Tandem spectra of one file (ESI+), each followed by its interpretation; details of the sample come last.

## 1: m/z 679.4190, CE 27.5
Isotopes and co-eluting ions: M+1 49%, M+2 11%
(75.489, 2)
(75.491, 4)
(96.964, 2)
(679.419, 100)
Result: The ion is C39H60NaO8+. This ion alone may not settle the call. tR 3.3 min.

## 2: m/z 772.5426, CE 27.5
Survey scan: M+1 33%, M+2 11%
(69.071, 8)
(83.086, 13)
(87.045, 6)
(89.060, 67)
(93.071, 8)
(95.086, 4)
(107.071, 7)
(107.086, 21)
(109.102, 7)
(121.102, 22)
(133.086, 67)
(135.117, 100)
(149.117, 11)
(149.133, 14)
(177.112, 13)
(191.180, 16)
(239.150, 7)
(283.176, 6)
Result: Best ion formula, uncertain: C38H78NO14+. This spectrum alone may not be enough to confirm it. Estimated probability 0.80. tR 3.4 min.
Annotated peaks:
- 69.071 C5H9+
- 83.086 C6H11+
- 87.045 C4H7O2+
- 89.060 C4H9O2+
- 93.071 C7H9+
- 95.086 C7H11+
- 107.071 C4H11O3+
- 107.086 C8H11+
- 109.102 C8H13+
- 133.086 C6H13O3+
- 177.112 C8H17O4+
- 191.180 C14H23+
- 239.150 C10H23O6+
- 283.176 C12H27O7+

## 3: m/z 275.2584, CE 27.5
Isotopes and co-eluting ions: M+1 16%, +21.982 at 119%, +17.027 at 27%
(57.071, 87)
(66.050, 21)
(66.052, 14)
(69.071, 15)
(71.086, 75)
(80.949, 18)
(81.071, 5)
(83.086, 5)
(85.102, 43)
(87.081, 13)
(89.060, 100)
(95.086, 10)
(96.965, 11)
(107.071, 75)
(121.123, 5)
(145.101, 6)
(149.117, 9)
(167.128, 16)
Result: Likely 2-(2-dodecoxyethoxy)ethanol, CCCCCCCCCCCCOCCOCCO or a close isomer (C16H34O3, [M+H]+). Class: Organooxygen compounds. Estimated probability 0.74. tR 3.4 min.
Annotated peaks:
- 57.071 C4H9+
- 69.071 C5H9+
- 71.086 C5H11+
- 81.071 C6H9+
- 83.086 C6H11+
- 85.102 C6H13+
- 87.081 C5H11O+
- 95.086 C7H11+
- 107.071 C4H11O3+
Structure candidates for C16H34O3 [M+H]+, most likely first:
- 2-(2-dodecoxyethoxy)ethanol, CCCCCCCCCCCCOCCOCCO 0.74
- something else 0.26

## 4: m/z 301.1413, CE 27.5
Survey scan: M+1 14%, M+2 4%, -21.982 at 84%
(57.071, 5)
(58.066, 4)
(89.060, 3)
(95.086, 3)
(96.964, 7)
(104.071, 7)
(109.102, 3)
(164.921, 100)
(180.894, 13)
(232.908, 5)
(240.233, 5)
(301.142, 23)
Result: The ion is C16H22NaO4+. This ion alone may not settle the call. Some main peaks are unassigned, so the spectrum may be mixed. tR 3.4 min.

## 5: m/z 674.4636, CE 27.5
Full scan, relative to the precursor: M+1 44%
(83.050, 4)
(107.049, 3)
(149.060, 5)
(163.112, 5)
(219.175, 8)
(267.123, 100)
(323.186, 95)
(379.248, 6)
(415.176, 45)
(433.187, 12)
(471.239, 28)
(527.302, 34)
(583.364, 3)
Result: Likely CC(C)(C)c1cc(CCC(=O)OCC(CO)(CO)COC(=O)CCc2cc(C(C)(C)C)c(O)c(C(C)(C)C)c2)cc(C(C)(C)C)c1O (C39H60O8, [M+NH4]+). Class: Benzene and substituted derivatives. Estimated probability 0.77. tR 3.5 min.
Annotated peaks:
- 83.050 C5H7O+
- 149.060 C9H9O2+
- 163.112 C11H15O+
- 219.175 C15H23O+ from *Cc1cc(C(C)(C)C)c(O)c(C(C)(C)C)c1
- 267.123 C14H19O5+
- 323.186 C18H27O5+
- 379.248 C22H35O5+
- 433.187 C23H29O8+
Structure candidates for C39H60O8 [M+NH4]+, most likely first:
- CC(C)(C)c1cc(CCC(=O)OCC(CO)(CO)COC(=O)CCc2cc(C(C)(C)C)c(O)c(C(C)(C)C)c2)cc(C(C)(C)C)c1O 0.77
- something else 0.23

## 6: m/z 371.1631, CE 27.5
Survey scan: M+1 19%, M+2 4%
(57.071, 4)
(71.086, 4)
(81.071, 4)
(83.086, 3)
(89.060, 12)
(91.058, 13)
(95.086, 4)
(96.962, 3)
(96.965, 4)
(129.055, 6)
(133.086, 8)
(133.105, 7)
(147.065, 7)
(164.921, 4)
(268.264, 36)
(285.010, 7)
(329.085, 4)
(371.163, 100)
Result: By mass alone: 133.086 C6H13O3+, 129.055 C6H9O3+, 95.086 C7H11+, 89.060 C4H9O2+, 83.086 C6H11+, 81.071 C6H9+, 71.086 C5H11+, 57.071 C4H9+. tR 3.4 min.

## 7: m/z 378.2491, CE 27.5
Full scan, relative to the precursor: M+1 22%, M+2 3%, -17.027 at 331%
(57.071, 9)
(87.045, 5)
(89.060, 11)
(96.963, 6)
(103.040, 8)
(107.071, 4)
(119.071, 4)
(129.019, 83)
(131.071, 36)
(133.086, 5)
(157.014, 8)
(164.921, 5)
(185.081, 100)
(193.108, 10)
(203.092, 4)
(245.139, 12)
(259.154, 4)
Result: Likely Tributyl citrate, CCCCOC(=O)CC(O)(CC(=O)OCCCC)C(=O)OCCCC (C18H32O7, [M+NH4]+). Class: Carboxylic acids and derivatives. Estimated probability 0.70. tR 3.4 min.
Annotated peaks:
- 57.071 C4H9+ from *CCCC
- 87.045 C4H7O2+
- 89.060 C4H9O2+
- 103.040 C4H7O3+
- 119.071 C5H11O3+
- 129.019 C5H5O4+
- 131.071 C6H11O3+
- 133.086 C6H13O3+
- 157.014 C6H5O5+
- 185.081 C9H13O4+
- 193.108 C8H17O5+
- 245.139 C12H21O5+ from *C(O)(CC(=O)OCCCC)C(=O)OCCCC
- 259.154 C13H23O5+
Structure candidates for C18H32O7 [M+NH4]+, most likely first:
- Tributyl citrate, CCCCOC(=O)CC(O)(CC(=O)OCCCC)C(=O)OCCCC 0.70
- tris(2-methylpropyl) 2-hydroxypropane-1,2,3-tricarboxylate, CC(C)COC(=O)CC(O)(CC(=O)OCC(C)C)C(=O)OCC(C)C 0.05
- dibutyl 2-(1-butylperoxyethenyl)-2-hydroxybutanedioate, C=C(OOCCCC)C(O)(CC(=O)OCCCC)C(=O)OCCCC 0.03
- something else 0.22

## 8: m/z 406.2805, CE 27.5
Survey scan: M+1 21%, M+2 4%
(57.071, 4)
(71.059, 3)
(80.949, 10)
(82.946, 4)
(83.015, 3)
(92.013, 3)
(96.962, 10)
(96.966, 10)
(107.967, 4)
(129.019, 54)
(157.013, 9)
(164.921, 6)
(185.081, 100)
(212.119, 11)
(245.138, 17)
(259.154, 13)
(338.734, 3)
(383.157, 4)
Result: Likely formula C20H36O7 ([M+NH4]+, ion C20H40NO7+). This scan alone may not settle the call. Estimated probability 0.89. tR 3.4 min.
Annotated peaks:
- 129.019 C5H5O4+
- 157.013 C6H5O5+
- 185.081 C9H13O4+
- 259.154 C13H23O5+
Structure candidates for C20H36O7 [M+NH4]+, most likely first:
- CCCCCCOC(=O)C(O)(CC(=O)OCCCC)CC(=O)OCCCC 0.16
- CCCCCCOC(=O)CC(O)(CC(=O)OCCCC)C(=O)OCCCC (in silico) 0.09
- something else 0.75

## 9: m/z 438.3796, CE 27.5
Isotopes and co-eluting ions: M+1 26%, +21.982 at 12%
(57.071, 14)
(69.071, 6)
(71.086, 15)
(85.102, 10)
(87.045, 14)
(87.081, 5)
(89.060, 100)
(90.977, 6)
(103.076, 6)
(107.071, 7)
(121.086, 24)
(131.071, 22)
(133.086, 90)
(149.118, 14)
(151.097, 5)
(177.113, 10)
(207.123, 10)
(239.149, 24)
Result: Likely formula C23H48O6 ([M+NH4]+, ion C23H52NO6+). Class: Organooxygen compounds. This scan alone may not settle the call. Estimated probability 0.84. tR 3.4 min.
Annotated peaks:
- 57.071 C4H9+
- 69.071 C5H9+
- 71.086 C5H11+
- 85.102 C6H13+
- 87.045 C4H7O2+
- 87.081 C5H11O+
- 103.076 C5H11O2+
- 107.071 C4H11O3+
- 131.071 C6H11O3+
- 151.097 C6H15O4+
- 207.123 C9H19O5+
- 239.149 C10H23O6+
Structure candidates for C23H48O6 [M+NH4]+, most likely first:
- 2-[2-[2-[2-(2-tridecoxyethoxy)ethoxy]ethoxy]ethoxy]ethanol, CCCCCCCCCCCCCOCCOCCOCCOCCOCCO 0.10
- CCCCCCCCCCCC(C)OCCOCCOCCOCCOCCO (in silico) 0.06
- CCCCCCCC(CCCCC)OCCOCCOCCOCCOCCO 0.03
- something else 0.81

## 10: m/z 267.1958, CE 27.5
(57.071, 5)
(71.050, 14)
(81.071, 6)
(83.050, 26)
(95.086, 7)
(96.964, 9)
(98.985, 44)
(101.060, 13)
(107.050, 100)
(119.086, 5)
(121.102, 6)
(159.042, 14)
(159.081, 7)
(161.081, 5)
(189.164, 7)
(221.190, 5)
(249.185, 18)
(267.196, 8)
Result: Likely formula C16H26O3 ([M+H]+, ion C16H27O3+). Estimated probability 0.89. The spectrum may be mixed. tR 3.4 min.
Annotated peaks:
- 57.071 C4H9+
- 71.050 C4H7O+
- 81.071 C6H9+
- 83.050 C5H7O+
- 95.086 C7H11+
- 101.060 C5H9O2+
- 107.050 C7H7O+
- 119.086 C9H11+
- 189.164 C14H21+ (C2H6O3 lost)
- 221.190 C15H25O+ (CH2O2 lost)
- 267.196 C16H27O3+ precursor

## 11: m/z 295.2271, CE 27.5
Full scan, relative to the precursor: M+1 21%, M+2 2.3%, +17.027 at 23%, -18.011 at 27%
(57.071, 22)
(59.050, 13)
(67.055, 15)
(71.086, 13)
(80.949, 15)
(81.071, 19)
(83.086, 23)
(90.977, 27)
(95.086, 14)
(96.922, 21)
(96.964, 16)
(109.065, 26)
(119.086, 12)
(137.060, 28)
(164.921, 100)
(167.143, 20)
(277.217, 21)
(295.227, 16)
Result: Likely formula C18H30O3 ([M+H]+, ion C18H31O3+). Estimated probability 0.77. tR 3.5 min.
Annotated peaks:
- 57.071 C4H9+
- 59.050 C3H7O+
- 67.055 C5H7+
- 71.086 C5H11+
- 81.071 C6H9+
- 83.086 C6H11+
- 95.086 C7H11+
- 109.065 C7H9O+
- 119.086 C9H11+
- 137.060 C8H9O2+
- 167.143 C11H19O+
- 277.217 C18H29O2+ (H2O lost)
- 295.227 C18H31O3+ precursor

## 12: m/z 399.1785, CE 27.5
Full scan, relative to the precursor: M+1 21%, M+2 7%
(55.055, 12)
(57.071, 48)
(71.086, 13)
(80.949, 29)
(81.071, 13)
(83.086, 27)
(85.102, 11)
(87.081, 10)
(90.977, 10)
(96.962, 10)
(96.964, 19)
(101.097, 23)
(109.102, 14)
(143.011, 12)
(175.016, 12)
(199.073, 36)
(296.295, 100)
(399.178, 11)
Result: The ion is C18H32KO7+. Class: Carboxylic acids and derivatives. This ion alone may not settle the call. Estimated probability 0.97. tR 3.4 min.
Annotated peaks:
- 55.055 C4H7+
- 57.071 C4H9+
- 71.086 C5H11+
- 81.071 C6H9+
- 83.086 C6H11+
- 85.102 C6H13+
- 87.081 C5H11O+
- 101.097 C6H13O+
- 109.102 C8H13+
- 143.011 C4H8KO3+
- 175.016 C8H8KO2+
- 199.073 C8H16KO3+
- 399.178 C18H32KO7+ precursor

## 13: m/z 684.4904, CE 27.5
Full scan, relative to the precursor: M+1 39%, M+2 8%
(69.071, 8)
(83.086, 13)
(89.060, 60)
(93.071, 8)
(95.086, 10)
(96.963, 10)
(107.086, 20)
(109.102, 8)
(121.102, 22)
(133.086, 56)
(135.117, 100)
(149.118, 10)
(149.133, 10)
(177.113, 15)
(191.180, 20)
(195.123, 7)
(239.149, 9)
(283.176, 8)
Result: Likely formula C34H66O12 ([M+NH4]+, ion C34H70NO12+). Estimated probability 0.70. tR 3.4 min.
Annotated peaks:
- 69.071 C5H9+
- 83.086 C6H11+
- 89.060 C4H9O2+
- 93.071 C7H9+
- 95.086 C7H11+
- 107.086 C8H11+
- 109.102 C8H13+
- 133.086 C6H13O3+
- 177.113 C8H17O4+
- 191.180 C14H23+
- 195.123 C8H19O5+
- 283.176 C12H27O7+
Structure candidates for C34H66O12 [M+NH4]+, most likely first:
- CC(C)CC(C)(C#CC(C)(CC(C)C)OCCOCCOCCOCCOCCO)OCCOCCOCCOCCOCCO 0.35
- something else 0.65

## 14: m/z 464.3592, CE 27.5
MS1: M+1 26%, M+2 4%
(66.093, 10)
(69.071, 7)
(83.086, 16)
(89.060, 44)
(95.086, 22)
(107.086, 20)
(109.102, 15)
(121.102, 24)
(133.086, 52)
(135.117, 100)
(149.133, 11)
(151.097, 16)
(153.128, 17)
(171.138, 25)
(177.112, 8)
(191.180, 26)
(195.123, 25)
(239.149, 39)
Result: Best ion formula, uncertain: C24H50NO7+. This spectrum alone may not be enough to confirm it. Estimated probability 0.81. tR 3.5 min.
Annotated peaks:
- 69.071 C5H9+
- 83.086 C6H11+
- 95.086 C7H11+
- 107.086 C8H11+
- 109.102 C8H13+
- 151.097 C6H15O4+
- 153.128 C10H17O+
- 171.138 C10H19O2+
- 191.180 C14H23+
- 195.123 C8H19O5+
- 239.149 C10H23O6+
Structure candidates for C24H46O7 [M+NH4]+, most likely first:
- Tetraethylene glycol di(2-ethylhexanoate), CCCCC(CC)C(=O)OCCOCCOCCOCCOC(=O)C(CC)CCCC 0.48
- 2-[2-[2-(2-octanoyloxyethoxy)ethoxy]ethoxy]ethyl octanoate, CCCCCCCC(=O)OCCOCCOCCOCCOC(=O)CCCCCCC 0.03
- something else 0.49

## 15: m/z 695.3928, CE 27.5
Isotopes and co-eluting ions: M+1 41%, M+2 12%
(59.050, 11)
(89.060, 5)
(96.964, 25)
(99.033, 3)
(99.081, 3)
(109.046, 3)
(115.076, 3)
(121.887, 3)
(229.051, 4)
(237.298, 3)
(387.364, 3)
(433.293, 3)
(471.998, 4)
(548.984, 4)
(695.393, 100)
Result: The ion is C39H60KO8+. This ion alone may not settle the call. tR 3.4 min.

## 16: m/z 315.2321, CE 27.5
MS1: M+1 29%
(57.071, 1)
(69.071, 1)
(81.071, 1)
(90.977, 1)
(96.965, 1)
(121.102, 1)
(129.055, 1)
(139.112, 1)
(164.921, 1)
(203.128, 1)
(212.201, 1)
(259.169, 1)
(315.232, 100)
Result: The ion is C21H31O2+. This scan alone may not settle the call. tR 3.4 min.

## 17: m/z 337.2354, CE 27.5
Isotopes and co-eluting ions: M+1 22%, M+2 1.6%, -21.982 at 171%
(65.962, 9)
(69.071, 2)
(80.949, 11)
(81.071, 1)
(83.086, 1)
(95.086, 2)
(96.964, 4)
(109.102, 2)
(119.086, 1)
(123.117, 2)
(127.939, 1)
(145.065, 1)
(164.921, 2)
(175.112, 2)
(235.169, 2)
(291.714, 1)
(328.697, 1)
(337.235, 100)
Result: The ion is C18H34NaO4+. This ion alone may not settle the call. tR 3.5 min.

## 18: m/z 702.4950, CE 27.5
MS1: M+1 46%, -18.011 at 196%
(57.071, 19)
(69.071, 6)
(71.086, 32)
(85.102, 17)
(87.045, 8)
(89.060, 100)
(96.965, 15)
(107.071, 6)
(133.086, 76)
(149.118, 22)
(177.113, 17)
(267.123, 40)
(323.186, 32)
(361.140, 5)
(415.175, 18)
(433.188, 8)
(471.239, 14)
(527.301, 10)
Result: By mass alone: 133.086 C6H13O3+, 107.071 C4H11O3+, 89.060 C4H9O2+, 87.045 C4H7O2+, 85.102 C6H13+, 71.086 C5H11+, 69.071 C5H9+, 57.071 C4H9+. tR 3.4 min.

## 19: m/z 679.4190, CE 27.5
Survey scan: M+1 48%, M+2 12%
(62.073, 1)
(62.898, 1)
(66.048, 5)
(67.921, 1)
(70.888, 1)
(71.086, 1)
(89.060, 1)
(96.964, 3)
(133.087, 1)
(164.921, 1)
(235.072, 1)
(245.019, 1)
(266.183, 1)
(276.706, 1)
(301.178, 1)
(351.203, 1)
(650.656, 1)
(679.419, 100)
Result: Likely CC(C)(C)c1cc(CCC(=O)OCC(CO)(CO)COC(=O)CCc2cc(C(C)(C)C)c(O)c(C(C)(C)C)c2)cc(C(C)(C)C)c1O (C39H60O8, [M+Na]+). Class: Benzene and substituted derivatives. This ion alone may not settle the call. Estimated probability 0.72. tR 3.5 min.
Annotated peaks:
- 71.086 C5H11+
- 301.178 C17H26NaO3+
- 351.203 C16H31O8+
- 679.419 C39H60NaO8+ precursor

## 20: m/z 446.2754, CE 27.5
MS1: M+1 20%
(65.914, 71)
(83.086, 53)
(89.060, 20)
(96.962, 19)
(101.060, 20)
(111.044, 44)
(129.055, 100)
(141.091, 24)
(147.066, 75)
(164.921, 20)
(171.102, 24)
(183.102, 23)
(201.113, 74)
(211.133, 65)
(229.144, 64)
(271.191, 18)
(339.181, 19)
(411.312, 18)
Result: Likely formula C22H36O8 ([M+NH4]+, ion C22H40NO8+). Estimated probability 0.88. tR 3.5 min.
Annotated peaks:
- 83.086 C6H11+
- 89.060 C4H9O2+
- 101.060 C5H9O2+
- 111.044 C6H7O2+
- 129.055 C6H9O3+
- 141.091 C8H13O2+
- 147.066 C6H11O4+
- 171.102 C9H15O3+
- 183.102 C10H15O3+
- 201.113 C10H17O4+
- 229.144 C12H21O4+
- 271.191 C15H27O4+
Structure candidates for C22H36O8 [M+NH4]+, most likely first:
- O=C1CCCCC(=O)OCCCCOC(=O)CCCCC(=O)OCCCCCCO1 (in silico) 0.09
- CC1(C)COC(=O)CCCCC(=O)OCC(C)(C)COC(=O)CCCCC(=O)OC1 0.04
- O=C1CCCCCCC(=O)OCCCCOC(=O)CCCCC(=O)OCCCCO1 (in silico) 0.03
- something else 0.84

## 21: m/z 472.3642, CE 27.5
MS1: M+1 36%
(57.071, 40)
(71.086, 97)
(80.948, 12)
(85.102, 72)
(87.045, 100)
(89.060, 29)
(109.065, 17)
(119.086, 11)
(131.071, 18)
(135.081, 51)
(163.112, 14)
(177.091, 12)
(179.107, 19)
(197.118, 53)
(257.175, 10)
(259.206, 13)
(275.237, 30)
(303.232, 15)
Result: Best ion formula, uncertain: C26H50NO6+. This spectrum alone may not be enough to confirm it. Estimated probability 0.78. tR 3.4 min.
Annotated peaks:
- 57.071 C4H9+
- 71.086 C5H11+
- 85.102 C6H13+
- 87.045 C4H7O2+
- 109.065 C7H9O+
- 119.086 C9H11+
- 131.071 C6H11O3+
- 135.081 C9H11O+
- 163.112 C11H15O+
- 177.091 C11H13O2+
- 179.107 C11H15O2+
- 197.118 C11H17O3+

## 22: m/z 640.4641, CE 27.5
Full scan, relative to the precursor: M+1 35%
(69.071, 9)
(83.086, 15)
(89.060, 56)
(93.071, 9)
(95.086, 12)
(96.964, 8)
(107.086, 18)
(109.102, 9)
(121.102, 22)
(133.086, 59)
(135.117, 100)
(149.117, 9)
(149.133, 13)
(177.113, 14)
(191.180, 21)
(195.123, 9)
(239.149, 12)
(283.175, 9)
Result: Best ion formula, uncertain: C32H66NO11+. This spectrum alone may not be enough to confirm it. Estimated probability 0.79. tR 3.4 min.
Annotated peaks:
- 69.071 C5H9+
- 83.086 C6H11+
- 89.060 C4H9O2+
- 93.071 C7H9+
- 95.086 C7H11+
- 107.086 C8H11+
- 109.102 C8H13+
- 133.086 C6H13O3+
- 177.113 C8H17O4+
- 191.180 C14H23+
- 195.123 C8H19O5+
- 239.149 C10H23O6+

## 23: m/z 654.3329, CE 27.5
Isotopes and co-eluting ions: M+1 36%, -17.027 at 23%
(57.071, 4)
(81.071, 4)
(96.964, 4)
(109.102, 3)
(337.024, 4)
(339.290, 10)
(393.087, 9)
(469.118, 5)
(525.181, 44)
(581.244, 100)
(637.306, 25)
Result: Best ion formula, uncertain: C33H54NO8P2+. This ion alone may not settle the call. Estimated probability 0.58. tR 3.4 min.
Annotated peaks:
- 57.071 C4H9+
- 81.071 C6H9+
- 469.118 C21H27O8P2+
- 525.181 C25H35O8P2+
- 581.244 C29H43O8P2+ (C4H11N lost)

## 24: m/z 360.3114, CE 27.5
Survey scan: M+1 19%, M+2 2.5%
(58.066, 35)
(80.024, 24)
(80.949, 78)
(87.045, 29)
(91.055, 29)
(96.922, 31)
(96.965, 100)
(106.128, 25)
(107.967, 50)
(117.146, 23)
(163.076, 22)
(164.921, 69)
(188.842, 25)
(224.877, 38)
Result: Best ion formula, uncertain: C20H42NO4+. This ion alone may not settle the call. tR 3.5 min.

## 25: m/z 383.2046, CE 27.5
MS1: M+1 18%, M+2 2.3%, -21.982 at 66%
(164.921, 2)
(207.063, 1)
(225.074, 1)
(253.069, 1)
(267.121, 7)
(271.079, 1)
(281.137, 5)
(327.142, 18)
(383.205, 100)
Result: Likely Tributyl citrate, CCCCOC(=O)CC(O)(CC(=O)OCCCC)C(=O)OCCCC (C18H32O7, [M+Na]+). Class: Carboxylic acids and derivatives. Estimated probability 0.88. tR 3.3 min.
Annotated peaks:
- 207.063 C9H12NaO4+
- 225.074 C9H14NaO5+
- 253.069 C10H14NaO6+
- 267.121 C12H20NaO5+
- 281.137 C13H22NaO5+
- 327.142 C14H24NaO7+ (C4H8 lost)
- 383.205 C18H32NaO7+ precursor
Structure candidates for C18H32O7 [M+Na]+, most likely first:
- Tributyl citrate, CCCCOC(=O)CC(O)(CC(=O)OCCCC)C(=O)OCCCC 0.88
- tris(2-methylpropyl) 2-hydroxypropane-1,2,3-tricarboxylate, CC(C)COC(=O)CC(O)(CC(=O)OCC(C)C)C(=O)OCC(C)C 0.06
- something else 0.06

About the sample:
Organism or sample type: Homo sapiens
MS platform: Thermo Q Exactive Orbitrap
This injection: clinical group: healthy; material: adipose tissue; extract: hexane phase (neutral lipids); extraction phase: HEX; sample source: Abdominal WAT
Data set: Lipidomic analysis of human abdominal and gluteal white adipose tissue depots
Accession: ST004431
